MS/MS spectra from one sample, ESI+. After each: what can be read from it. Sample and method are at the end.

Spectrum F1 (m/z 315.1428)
  292.8945 (Intensität 3)
  291.8972 (Intensität 4)
  250.9386 (Intensität 35)
  232.9491 (Intensität 3)
  232.9282 (Intensität 57)
  214.9177 (Intensität 11)
  204.9329 (Intensität 8)
  186.9229 (Intensität 3)
  149.0598 (Intensität 100) <C9H9O2+ (C6H14O5 lost)>
  133.0648 (Intensität 73) <C9H9O+ (C6H14O6 lost)>
  105.0336 (Intensität 17) <C7H5O+>
  84.9600 (Intensität 14)
  69.0340 (Intensität 3)
Interpretation: Tentative composition C15H23O7+. Another ion of the same compound would help confirm this. Estimated probability 0.57. Retention time: 316 s.

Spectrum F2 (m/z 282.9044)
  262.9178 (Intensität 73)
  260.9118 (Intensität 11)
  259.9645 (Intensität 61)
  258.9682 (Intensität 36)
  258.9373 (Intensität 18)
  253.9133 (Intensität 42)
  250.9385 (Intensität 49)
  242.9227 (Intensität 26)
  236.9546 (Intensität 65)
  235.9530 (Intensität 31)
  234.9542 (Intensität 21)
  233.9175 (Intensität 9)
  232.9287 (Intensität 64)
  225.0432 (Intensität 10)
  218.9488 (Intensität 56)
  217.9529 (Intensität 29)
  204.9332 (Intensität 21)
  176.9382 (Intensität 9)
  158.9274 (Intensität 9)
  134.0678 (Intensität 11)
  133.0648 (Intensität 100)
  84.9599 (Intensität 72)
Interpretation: Reads as inorganic or metal-containing ion. Estimated probability 0.80. Retention time: 317 s.

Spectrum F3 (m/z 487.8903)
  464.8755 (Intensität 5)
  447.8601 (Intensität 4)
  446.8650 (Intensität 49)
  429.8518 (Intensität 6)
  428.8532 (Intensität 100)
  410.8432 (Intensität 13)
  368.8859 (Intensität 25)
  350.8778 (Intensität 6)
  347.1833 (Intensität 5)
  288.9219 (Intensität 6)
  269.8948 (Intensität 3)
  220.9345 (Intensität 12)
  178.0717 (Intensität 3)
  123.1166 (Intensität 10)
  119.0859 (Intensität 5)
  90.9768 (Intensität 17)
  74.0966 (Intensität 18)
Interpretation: Reads as inorganic or metal-containing ion. Estimated probability 0.80. Retention time: 319 s.

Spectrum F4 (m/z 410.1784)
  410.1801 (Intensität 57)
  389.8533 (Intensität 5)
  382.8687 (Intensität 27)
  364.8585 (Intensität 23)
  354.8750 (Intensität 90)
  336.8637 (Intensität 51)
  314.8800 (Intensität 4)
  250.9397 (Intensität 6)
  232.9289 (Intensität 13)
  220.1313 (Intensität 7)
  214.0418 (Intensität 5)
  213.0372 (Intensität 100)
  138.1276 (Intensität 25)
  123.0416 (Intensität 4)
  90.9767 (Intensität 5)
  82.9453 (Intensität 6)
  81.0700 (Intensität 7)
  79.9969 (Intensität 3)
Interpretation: Fragments with one fitting formula: 138.1276 C9H16N+, 81.0700 C6H9+. No formula scored well. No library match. Retention time: 320 s.

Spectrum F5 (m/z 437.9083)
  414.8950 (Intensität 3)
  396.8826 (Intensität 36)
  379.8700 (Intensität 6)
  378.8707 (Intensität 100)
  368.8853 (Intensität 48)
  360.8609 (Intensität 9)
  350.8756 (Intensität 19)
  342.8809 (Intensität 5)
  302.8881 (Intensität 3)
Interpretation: Reads as inorganic or metal-containing ion. Estimated probability 0.80. Retention time: 322 s.

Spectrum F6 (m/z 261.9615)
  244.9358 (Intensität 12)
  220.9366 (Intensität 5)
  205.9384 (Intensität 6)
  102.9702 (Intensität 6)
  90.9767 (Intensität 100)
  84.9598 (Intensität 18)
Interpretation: Reads as inorganic or metal-containing ion. Estimated probability 0.80. Retention time: 323 s.

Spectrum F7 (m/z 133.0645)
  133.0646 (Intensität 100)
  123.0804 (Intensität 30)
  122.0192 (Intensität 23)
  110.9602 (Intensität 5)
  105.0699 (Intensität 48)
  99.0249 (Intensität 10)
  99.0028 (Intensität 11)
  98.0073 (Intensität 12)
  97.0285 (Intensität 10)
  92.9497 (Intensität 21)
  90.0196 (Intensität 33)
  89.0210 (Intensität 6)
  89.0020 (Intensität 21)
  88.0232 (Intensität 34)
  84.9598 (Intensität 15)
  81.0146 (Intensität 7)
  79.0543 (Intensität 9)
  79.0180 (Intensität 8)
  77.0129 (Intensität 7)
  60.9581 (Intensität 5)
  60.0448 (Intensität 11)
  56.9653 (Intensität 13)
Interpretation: The ion is C9H9O+. Much of the strong signal is not assigned to this ion. Retention time: 323 s.

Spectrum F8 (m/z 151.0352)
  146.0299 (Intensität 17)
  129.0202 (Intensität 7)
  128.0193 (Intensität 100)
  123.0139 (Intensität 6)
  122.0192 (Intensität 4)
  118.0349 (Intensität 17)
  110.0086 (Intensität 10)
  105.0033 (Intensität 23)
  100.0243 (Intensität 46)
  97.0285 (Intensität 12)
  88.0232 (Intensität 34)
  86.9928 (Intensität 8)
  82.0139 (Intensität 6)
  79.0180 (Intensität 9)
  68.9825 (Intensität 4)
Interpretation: Probably not a sample metabolite as such: magnesium adduct ion, MgC5H7N2O2+. This scan alone may not settle the call. Estimated probability 0.77. Retention time: 324 s.

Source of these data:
Mass spectrometer: Q Exactive
Study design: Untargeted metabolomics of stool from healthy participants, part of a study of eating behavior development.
Method: C18 RP-UHPLC, Q Exactive, positive mode
Run type: blank
Study: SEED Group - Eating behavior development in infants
Tags: Metabolomics
